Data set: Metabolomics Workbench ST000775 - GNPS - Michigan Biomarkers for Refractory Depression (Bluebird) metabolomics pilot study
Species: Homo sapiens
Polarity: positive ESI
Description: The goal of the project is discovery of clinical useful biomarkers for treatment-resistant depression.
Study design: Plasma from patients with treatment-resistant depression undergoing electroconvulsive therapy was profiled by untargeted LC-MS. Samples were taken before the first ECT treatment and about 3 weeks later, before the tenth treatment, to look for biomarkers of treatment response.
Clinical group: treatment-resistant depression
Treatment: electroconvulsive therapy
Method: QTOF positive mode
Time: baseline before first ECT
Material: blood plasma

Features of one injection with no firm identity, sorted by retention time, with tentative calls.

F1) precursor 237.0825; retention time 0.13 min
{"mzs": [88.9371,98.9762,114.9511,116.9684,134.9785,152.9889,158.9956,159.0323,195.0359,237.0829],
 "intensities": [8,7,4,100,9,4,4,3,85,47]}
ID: Reads as calcium adduct ion (CaC8H21O3S+).

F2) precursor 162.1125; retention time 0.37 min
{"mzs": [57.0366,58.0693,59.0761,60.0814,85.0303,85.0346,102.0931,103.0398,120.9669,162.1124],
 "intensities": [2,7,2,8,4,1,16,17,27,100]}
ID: Ion formula C7H16NO3+; adduct and structure open.

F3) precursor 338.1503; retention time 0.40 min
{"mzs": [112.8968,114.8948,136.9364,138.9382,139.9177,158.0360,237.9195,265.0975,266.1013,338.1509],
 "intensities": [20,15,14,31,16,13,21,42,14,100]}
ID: Tentatively Zolpidem carboxylic acid, Cc1ccc2nc(-c3ccc(C(=O)O)cc3)c(CC(=O)N(C)C)n2c1 or a related isomer (C19H19N3O3, [M+H]+).

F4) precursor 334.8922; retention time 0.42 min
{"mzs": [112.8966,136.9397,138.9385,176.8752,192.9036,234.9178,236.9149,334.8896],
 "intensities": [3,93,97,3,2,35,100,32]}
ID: Reads as inorganic or metal-containing ion.

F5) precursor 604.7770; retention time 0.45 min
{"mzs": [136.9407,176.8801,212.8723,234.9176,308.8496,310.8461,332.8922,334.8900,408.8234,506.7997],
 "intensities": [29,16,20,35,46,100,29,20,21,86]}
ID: Reads as inorganic or metal-containing ion.

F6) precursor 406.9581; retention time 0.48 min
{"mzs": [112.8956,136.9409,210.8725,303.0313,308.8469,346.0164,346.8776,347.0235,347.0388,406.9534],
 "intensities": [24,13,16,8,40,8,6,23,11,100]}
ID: Reads as inorganic or metal-containing ion.

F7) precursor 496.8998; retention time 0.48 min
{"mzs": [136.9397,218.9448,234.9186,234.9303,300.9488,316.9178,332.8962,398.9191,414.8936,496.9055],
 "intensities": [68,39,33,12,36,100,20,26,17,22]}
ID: Reads as inorganic or metal-containing ion.

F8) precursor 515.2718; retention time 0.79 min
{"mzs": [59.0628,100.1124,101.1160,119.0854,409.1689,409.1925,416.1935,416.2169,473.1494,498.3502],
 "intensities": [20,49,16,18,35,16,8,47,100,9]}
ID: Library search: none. No confident formula. By mass alone: 119.0854 C9H11+, 100.1124 C6H14N+.

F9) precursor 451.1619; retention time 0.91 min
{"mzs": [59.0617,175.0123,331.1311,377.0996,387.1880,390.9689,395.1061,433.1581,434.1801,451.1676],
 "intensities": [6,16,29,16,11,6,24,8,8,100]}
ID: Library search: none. No confident formula. By mass alone: 59.0617 C2H7N2+.

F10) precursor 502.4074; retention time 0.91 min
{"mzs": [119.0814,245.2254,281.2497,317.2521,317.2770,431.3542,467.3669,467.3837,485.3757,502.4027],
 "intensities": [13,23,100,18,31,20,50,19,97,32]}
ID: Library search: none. No confident formula. By mass alone: 119.0814 C4H11N2O2+.

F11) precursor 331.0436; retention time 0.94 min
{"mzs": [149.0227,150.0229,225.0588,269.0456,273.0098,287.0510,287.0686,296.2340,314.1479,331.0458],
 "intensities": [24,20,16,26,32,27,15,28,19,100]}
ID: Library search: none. No confident formula.

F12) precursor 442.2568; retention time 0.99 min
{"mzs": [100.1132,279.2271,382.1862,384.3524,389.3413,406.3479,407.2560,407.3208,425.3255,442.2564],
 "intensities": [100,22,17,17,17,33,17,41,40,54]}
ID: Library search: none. No confident formula. By mass alone: 100.1132 C6H14N+.

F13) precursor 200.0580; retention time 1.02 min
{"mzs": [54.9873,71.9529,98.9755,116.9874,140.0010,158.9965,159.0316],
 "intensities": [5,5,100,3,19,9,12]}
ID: Reads as calcium adduct ion (CaC7H14NO3+).

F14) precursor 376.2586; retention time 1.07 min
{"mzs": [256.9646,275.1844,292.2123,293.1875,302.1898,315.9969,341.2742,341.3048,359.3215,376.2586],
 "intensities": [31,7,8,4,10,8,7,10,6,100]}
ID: Tentative composition C21H34N3O3+. The call may need more than this one scan.

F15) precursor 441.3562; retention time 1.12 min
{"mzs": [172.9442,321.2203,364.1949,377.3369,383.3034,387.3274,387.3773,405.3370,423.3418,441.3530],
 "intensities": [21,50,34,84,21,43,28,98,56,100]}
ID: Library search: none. No confident formula. Neutral losses: 2 H2O to 405.3370, 3 H2O to 387.3274.

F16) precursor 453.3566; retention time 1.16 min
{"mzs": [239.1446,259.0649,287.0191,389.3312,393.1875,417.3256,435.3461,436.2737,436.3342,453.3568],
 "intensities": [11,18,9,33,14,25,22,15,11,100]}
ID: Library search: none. No confident formula. Neutral losses: NH3 to 436.3342, H2O to 435.3461.

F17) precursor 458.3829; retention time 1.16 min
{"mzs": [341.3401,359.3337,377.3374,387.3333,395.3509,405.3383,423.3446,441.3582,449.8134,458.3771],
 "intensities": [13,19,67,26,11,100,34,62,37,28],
 "ann": ["C22H45O2+","C25H43O+","","","C25H47O3+","C26H45O3+","","C26H49O5+","",""]}
ID: Tentative composition C26H52NO5+.

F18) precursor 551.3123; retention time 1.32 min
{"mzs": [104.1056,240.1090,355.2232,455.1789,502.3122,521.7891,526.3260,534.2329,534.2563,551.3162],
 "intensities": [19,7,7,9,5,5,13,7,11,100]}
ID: Ion formula C30H48O7P+; adduct and structure open. This ion alone may not settle the call.

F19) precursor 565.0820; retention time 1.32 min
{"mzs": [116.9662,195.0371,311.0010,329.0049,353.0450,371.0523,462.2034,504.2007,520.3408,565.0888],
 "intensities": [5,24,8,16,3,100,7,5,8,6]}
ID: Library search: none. Candidate ion formulas, none certain: C16H27N2O16P2+ 0.28.

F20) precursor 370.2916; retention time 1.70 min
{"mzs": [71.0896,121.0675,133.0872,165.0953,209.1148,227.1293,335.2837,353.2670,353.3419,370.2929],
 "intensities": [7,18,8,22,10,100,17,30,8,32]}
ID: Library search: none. No confident formula. Neutral losses: NH3 to 353.2670. By mass alone: 133.0872 C6H13O3+.

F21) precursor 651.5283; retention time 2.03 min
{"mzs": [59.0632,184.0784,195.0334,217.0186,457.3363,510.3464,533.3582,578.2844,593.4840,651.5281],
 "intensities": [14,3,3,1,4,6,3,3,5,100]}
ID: Tentative composition C38H71N2O6+. This ion alone may not settle the call.

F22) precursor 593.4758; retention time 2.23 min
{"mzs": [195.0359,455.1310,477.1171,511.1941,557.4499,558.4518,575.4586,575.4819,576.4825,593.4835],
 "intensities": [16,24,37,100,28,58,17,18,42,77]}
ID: Tentative composition C36H65O6+. The call may need more than this one scan. Some main peaks are unassigned, so the spectrum may be mixed.

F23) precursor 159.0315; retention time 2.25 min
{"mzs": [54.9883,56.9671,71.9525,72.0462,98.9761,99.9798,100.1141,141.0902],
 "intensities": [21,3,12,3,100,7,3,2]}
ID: Reads as inorganic or metal-containing ion.

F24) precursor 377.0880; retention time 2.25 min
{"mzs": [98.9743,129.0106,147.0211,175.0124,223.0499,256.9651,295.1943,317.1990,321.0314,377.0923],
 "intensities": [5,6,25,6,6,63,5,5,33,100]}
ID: Reads as iron adduct ion (FeC17H23NO5+).

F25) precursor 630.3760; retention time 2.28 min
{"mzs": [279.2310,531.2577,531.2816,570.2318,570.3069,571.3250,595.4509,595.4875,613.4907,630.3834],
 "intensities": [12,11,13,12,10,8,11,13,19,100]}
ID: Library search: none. No confident formula.

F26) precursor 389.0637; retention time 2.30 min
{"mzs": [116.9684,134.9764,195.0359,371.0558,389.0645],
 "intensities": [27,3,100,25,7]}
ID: Possibly a dimer of the ion at 195.0359. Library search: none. No confident formula. Neutral losses: H2O to 371.0558.

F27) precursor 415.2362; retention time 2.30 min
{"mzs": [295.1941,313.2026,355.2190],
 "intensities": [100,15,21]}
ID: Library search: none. Candidate ion formulas, none certain: C27H31N2O2+ 0.11.

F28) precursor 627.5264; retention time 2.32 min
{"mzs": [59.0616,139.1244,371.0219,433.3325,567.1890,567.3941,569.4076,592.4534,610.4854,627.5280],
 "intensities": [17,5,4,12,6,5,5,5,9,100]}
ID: Tentative composition C36H71N2O6+. This ion alone may not settle the call.

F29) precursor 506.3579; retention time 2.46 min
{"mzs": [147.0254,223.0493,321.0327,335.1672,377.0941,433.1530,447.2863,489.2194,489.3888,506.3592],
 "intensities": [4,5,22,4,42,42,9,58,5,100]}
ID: Tentative composition C26H53NO6P+. Some main peaks are unassigned, so the spectrum may be mixed.

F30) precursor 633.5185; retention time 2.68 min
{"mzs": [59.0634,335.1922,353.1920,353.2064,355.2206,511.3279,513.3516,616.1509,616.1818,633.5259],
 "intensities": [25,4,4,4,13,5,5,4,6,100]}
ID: Ion formula C38H69N2O5+; adduct and structure open. This ion alone may not settle the call.

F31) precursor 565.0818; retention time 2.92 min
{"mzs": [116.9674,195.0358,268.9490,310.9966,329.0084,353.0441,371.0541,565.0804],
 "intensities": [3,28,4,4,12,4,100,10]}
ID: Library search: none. Candidate ion formulas, none certain: C27H22N2O8PS+ 0.11.

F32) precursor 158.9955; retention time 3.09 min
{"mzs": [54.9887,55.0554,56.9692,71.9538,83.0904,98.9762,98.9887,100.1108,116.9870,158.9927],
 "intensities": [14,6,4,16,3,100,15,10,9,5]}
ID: Reads as inorganic or metal-containing ion.

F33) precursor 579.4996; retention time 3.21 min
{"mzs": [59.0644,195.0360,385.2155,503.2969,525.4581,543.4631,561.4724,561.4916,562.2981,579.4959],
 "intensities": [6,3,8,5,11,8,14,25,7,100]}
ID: Tentative composition C36H67O5+.

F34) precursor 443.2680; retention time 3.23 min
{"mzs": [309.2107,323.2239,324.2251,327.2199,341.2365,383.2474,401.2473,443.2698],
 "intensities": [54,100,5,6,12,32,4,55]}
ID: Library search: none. Candidate ion formulas, none certain: C29H35N2O2+ 0.40. Neutral losses: C2H4O2 to 383.2474.
